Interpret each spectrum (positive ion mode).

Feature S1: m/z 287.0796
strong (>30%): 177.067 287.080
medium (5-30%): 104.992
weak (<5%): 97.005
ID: Tentative composition C9H21O6P2+. Estimated probability 0.67. tR 85.4 min.
Ranked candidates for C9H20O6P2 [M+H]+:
CCC1(COP(C)(=O)OC)COP(C)(=O)OC1, p=29%
not listed, p=71%
Peak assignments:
177.067: C7H14O3P+ (loss of C2H7O3P)
287.080: C9H21O6P2+ (precursor)

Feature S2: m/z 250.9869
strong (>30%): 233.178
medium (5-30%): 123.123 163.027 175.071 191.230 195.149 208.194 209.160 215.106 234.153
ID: Reads as inorganic or metal-containing ion. This scan alone may not settle the call. Estimated probability 0.78. tR 85.0 min.

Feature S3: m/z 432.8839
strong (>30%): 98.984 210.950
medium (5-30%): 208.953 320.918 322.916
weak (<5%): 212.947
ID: Reads as inorganic or metal-containing ion. Estimated probability 0.80. tR 84.7 min.

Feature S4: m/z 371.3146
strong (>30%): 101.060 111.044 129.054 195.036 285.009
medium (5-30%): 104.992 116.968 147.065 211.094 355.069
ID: Tentatively Di(2-ethylhexyl) adipate, CCCCC(CC)COC(=O)CCCCC(=O)OCC(CC)CCCC or a related isomer (C22H42O4, [M+H]+). Class: Fatty Acyls. Estimated probability 0.69. tR 85.5 min.
Ranked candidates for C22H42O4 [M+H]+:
Di(2-ethylhexyl) adipate, CCCCC(CC)COC(=O)CCCCC(=O)OCC(CC)CCCC, p=38%
Dioctyl adipate, CCCCCCCCOC(=O)CCCCC(=O)OCCCCCCCC, p=5%
not listed, p=57%
Peak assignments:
101.060: C5H9O2+
111.044: C6H7O2+
129.054: C6H9O3+
147.065: C6H11O4+

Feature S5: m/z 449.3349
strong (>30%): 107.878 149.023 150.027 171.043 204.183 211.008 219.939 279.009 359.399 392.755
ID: Tentative composition C26H45N2O4+. This scan alone may not settle the call. tR 84.6 min.

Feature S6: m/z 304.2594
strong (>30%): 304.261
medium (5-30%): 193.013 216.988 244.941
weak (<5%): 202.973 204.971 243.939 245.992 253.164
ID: Composition C18H35NNaO+; not identified further. This ion alone may not settle the call. tR 84.5 min.

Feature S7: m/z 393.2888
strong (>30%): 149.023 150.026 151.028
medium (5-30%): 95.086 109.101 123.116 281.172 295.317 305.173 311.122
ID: By mass alone: 123.116 C9H15+, 109.101 C8H13+, 95.086 C7H11+. tR 84.9 min.

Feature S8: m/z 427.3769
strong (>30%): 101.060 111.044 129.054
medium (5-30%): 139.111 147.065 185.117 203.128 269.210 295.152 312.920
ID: Ion C26H51O4+, likely [M+H]+ of C26H50O4; structure open. Class: Fatty Acyls. Estimated probability 0.95. tR 85.4 min.
Ranked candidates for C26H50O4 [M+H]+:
bis(8-methylnonyl) hexanedioate, CC(C)CCCCCCCOC(=O)CCCCC(=O)OCCCCCCCC(C)C, p=21%
didecyl hexanedioate, CCCCCCCCCCOC(=O)CCCCC(=O)OCCCCCCCCCC, p=8%
bis(5-methyl-2-propan-2-ylhexyl) hexanedioate, CC(C)CCC(COC(=O)CCCCC(=O)OCC(CCC(C)C)C(C)C)C(C)C, p=3%
not listed, p=68%
Peak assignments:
101.060: C5H9O2+
111.044: C6H7O2+
129.054: C6H9O3+
139.111: C9H15O+
147.065: C6H11O4+
185.117: C10H17O3+
203.128: C10H19O4+
269.210: C16H29O3+ (loss of C10H22O)

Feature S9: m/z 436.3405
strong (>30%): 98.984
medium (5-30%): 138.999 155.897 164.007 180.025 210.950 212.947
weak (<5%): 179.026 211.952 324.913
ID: Tentative composition C26H46NO4+. This scan alone may not settle the call. Some main peaks are unassigned, so the spectrum may be mixed. tR 84.8 min.

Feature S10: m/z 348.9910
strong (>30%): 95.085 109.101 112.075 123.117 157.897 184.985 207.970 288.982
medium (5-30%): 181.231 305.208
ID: By mass alone: 123.117 C9H15+, 109.101 C8H13+, 95.085 C7H11+. tR 84.4 min.

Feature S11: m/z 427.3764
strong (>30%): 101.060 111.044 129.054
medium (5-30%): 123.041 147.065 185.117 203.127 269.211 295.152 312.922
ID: Ion C26H51O4+, likely [M+H]+ of C26H50O4; structure open. Estimated probability 0.96. tR 84.3 min.
Ranked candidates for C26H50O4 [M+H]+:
bis(8-methylnonyl) hexanedioate, CC(C)CCCCCCCOC(=O)CCCCC(=O)OCCCCCCCC(C)C, p=21%
didecyl hexanedioate, CCCCCCCCCCOC(=O)CCCCC(=O)OCCCCCCCCCC, p=8%
bis(5-methyl-2-propan-2-ylhexyl) hexanedioate, CC(C)CCC(COC(=O)CCCCC(=O)OCC(CCC(C)C)C(C)C)C(C)C, p=3%
not listed, p=68%
Peak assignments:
101.060: C5H9O2+
111.044: C6H7O2+
129.054: C6H9O3+
147.065: C6H11O4+
185.117: C10H17O3+
203.127: C10H19O4+
269.211: C16H29O3+ (loss of C10H22O)

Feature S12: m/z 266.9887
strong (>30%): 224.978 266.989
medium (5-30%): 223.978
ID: Reads as inorganic or metal-containing ion. Estimated probability 0.80. tR 84.6 min.

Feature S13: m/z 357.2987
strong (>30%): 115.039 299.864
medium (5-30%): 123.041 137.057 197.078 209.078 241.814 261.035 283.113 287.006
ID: Ion C21H41O4+, likely [M+H]+ of C21H40O4; structure open. tR 85.2 min.

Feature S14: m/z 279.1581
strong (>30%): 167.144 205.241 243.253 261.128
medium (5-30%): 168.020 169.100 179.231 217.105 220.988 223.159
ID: Composition C16H23O4+; not identified further. This scan alone may not settle the call. Some main peaks are unassigned, so the spectrum may be mixed. tR 84.8 min.

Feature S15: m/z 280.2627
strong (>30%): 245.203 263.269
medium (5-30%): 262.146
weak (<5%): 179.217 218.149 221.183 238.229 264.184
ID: Composition C18H34NO+; not identified further. This scan alone may not settle the call. Some main peaks are unassigned, so the spectrum may be mixed. tR 84.7 min.

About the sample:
Organism: Mus musculus
Instrument: LTQ Orbitrap Velos
Run details: material: brain cortex; method: LC-MS/MS lipidomics, positive mode, C18 150 mm; treatment: West Nile virus E218A mutant; extract: MPLEx chloroform/methanol, lipid phase; strain: C57BL/6J; time: 4 days
Project: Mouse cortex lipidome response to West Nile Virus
Keywords: omics, lipidomics, WNV
Repository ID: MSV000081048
